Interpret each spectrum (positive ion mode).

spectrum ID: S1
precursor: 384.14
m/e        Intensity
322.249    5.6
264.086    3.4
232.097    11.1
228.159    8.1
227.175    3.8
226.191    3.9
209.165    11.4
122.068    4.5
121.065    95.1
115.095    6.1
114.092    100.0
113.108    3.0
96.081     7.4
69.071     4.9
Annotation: Low-mass fragments fit 121.065 C8H9O+, 114.092 C6H12NO+, 96.081 C6H10N+. Eluted at 135 s.

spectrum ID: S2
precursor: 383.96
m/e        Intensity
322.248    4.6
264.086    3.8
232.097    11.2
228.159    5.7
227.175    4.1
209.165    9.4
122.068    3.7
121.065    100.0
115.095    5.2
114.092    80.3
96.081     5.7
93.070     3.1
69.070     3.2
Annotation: Low-mass fragments fit 121.065 C8H9O+, 114.092 C6H12NO+, 96.081 C6H10N+. Eluted at 136 s.

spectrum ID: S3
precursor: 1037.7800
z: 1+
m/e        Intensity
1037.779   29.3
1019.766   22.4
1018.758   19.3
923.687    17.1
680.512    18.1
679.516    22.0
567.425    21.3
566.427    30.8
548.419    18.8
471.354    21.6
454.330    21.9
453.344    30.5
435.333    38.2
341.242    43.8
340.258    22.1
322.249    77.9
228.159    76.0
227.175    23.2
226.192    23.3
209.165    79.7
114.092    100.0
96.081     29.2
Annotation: Low-mass fragments fit 114.092 C6H12NO+, 96.081 C6H10N+. Eluted at 142 s.

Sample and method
Organism or sample type: Euphorbiaceae
Instrument: Q-Exactive Plus
Study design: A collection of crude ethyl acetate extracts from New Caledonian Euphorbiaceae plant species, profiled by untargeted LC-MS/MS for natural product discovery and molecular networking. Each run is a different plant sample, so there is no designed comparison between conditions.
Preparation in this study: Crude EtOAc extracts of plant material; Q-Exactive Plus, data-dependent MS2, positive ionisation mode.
Extract: ethyl acetate
Setting: New Caledonia
Method: Q-Exactive Plus, ddMS2, positive mode
Material: plant crude extract
Dataset: New Caledonian Euphorbiaceae part1
Repository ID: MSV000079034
